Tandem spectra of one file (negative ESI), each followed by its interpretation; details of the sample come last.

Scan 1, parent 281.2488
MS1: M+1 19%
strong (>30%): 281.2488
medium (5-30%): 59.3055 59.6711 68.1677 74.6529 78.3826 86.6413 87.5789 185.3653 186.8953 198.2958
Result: Composition C18H33O2-; not identified further. This scan alone may not settle the call. Much of the strong signal is not assigned to this ion. It comes off at 12.2 min. Collision energy 77.

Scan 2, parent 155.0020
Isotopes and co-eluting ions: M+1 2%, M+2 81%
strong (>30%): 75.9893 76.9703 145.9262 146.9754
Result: Tentative composition C3H7O5S-. This scan alone may not settle the call. It comes off at 12.2 min. Collision energy 77.

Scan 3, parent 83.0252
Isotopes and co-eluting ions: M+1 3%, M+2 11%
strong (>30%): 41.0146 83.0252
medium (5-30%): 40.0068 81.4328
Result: Ion C3H3N2O-, likely [M-H]- of C3H4N2O; structure open. Confidence 0.98. It comes off at 12.3 min. Collision energy 77.
Candidates for C3H4N2O [M-H]-, with the chance of each: N-cyanoacetamide, CC(=O)NC#N, p=45%; other, p=55%

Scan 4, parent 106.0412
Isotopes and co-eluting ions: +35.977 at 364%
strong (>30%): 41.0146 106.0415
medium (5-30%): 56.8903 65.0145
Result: Ion C5H4N3-, likely [M-H]- of C5H5N3; structure open. Confidence 0.89. It comes off at 12.3 min. Collision energy 77.
Peaks: 106.0415 C5H4N3- precursor; 65.0145 C3HN2- (loss of C2H3N)

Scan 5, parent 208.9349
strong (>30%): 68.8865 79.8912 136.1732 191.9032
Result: Likely inorganic or metal-containing ion. Confidence 0.65. It comes off at 12.3 min. Collision energy 77.

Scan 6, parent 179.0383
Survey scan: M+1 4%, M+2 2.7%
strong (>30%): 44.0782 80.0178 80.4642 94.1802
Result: Likely inorganic or metal-containing ion. This scan alone may not settle the call. Confidence 0.78. It comes off at 12.3 min. Collision energy 77.

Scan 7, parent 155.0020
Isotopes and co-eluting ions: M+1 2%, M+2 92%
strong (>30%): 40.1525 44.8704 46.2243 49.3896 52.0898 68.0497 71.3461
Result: Tentative composition C3H7O5S-. This scan alone may not settle the call. Much of the strong signal is not assigned to this ion. It comes off at 12.3 min. Collision energy 77.

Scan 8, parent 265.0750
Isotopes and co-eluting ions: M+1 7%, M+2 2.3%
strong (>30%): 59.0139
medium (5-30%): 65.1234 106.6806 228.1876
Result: Tentative composition C10H17O6S-. This scan alone may not settle the call. Confidence 0.79. It comes off at 12.3 min. Collision energy 77.
Peaks: 59.0139 C2H3O2-

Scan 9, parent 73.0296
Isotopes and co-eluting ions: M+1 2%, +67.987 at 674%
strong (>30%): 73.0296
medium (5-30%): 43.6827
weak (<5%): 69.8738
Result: Composition C3H5O2-; not identified further. This scan alone may not settle the call. It comes off at 12.3 min. Collision energy 77.

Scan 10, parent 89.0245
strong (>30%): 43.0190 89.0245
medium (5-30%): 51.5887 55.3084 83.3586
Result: Composition C3H5O3-; not identified further. This scan alone may not settle the call. Confidence 0.98. It comes off at 12.3 min. Collision energy 77.
Peaks: 89.0245 C3H5O3- precursor; 43.0190 C2H3O- (loss of CH2O2)

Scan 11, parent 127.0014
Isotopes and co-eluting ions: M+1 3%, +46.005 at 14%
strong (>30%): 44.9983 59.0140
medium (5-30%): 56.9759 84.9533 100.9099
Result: Probably not a sample metabolite as such: salt cluster ion, C3H4O4Na-. Confidence 0.97. It comes off at 12.3 min. Collision energy 77.

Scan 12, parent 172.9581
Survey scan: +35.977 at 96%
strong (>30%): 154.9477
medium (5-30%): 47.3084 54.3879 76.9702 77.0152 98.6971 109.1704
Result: Tentative composition C2H5O5S2-. This scan alone may not settle the call. Confidence 0.84. It comes off at 12.3 min. Collision energy 77.
Peaks: 154.9477 C2H3O4S2- (loss of H2O); 76.9702 CHO2S- (loss of CH4O3S)

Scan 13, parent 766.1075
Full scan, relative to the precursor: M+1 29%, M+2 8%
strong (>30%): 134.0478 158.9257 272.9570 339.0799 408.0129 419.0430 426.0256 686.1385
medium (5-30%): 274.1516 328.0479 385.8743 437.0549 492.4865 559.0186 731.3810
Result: [M-H]- of C21H36N7O16P3S, probably Coenzyme a, CC(C)(COP(=O)(O)OP(=O)(O)OCC1OC(n2cnc3c(N)ncnc32)C(O)C1OP(=O)(O)O)C(O)C(=O)NCCC(=O)NCCS. Class: Purine nucleotides. Confidence 0.75. It comes off at 12.3 min. Collision energy 77.
Candidates for C21H36N7O16P3S [M-H]-, with the chance of each: Coenzyme a, CC(C)(COP(=O)(O)OP(=O)(O)OCC1OC(n2cnc3c(N)ncnc32)C(O)C1OP(=O)(O)O)C(O)C(=O)NCCC(=O)NCCS, p=75%; other, p=25%
Peaks: 134.0478 C5H4N5- deprotonated adenine

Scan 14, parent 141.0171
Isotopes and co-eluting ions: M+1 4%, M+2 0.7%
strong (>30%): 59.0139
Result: Tentative composition C4H6NaO4-. Another ion of the same compound would help confirm this. Confidence 0.78. It comes off at 12.4 min. Collision energy 77.
Peaks: 59.0139 C2H3O2- (loss of C2H3NaO2)

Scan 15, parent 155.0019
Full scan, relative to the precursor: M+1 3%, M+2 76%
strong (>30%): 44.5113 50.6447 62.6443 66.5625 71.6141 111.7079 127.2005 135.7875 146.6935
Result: Tentative composition C3H7O5S-. This scan alone may not settle the call. Much of the strong signal is not assigned to this ion. It comes off at 12.4 min. Collision energy 77.

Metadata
Mass spectrometer: Thermo Orbitrap Exploris 240
Run type: pooled QC
Sample: material: Bacterial cells
Data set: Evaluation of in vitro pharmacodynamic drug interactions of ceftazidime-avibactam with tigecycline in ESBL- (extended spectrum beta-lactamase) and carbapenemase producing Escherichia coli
